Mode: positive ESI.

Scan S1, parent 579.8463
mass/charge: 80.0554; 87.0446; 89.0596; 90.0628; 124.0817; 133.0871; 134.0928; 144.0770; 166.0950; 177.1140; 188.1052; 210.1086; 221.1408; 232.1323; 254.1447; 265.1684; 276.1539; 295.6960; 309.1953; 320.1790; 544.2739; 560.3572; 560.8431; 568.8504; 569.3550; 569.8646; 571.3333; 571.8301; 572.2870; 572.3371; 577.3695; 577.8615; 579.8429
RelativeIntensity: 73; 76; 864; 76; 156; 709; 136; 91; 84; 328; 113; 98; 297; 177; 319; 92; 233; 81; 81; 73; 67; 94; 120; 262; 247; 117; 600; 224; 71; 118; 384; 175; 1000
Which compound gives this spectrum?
Fragments with one fitting formula: 89.0596 C4H9O2+, 87.0446 C4H7O2+. Possible markers: 89.0596 (polyethylene glycol unit). Formula: undetermined. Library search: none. Observed at 3.6 min.

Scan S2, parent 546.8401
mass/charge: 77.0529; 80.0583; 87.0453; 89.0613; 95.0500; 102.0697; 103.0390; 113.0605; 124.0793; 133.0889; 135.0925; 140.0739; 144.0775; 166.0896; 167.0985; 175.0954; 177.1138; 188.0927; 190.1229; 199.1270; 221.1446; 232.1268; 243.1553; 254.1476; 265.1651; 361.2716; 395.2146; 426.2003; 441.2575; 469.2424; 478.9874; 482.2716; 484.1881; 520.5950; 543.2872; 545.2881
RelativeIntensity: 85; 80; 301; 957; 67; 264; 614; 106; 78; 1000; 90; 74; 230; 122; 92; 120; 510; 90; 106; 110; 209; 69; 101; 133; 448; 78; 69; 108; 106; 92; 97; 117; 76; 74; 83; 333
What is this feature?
Tentative composition C15H9BrKO11S2+. Much of the strong signal is not assigned to this ion. Observed at 3.6 min.

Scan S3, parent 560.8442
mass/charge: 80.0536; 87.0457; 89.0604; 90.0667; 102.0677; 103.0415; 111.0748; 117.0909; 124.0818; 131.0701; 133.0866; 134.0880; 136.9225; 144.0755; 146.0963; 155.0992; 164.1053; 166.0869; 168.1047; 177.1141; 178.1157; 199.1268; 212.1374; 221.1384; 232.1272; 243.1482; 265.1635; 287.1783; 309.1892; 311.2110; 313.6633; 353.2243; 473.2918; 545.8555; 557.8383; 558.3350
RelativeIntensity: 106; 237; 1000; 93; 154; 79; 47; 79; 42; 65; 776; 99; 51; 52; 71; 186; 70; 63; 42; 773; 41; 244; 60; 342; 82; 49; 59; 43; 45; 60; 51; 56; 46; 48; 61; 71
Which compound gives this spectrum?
Fragments with one fitting formula: 166.0869 C9H12NO2+, 146.0963 C10H12N+, 144.0755 C5H10N3O2+, 89.0604 C4H9O2+. Possible markers: 89.0604 (polyethylene glycol unit). Formula: undetermined. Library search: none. Observed at 3.6 min.

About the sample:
Organism or sample type: Homo sapiens
MS platform: maXis
Study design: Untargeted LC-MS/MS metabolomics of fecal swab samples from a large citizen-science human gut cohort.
Material: feces
Clinical group: healthy
Extract: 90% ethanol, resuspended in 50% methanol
Data set: AmericanGut3K dataset
Tags: Fecal
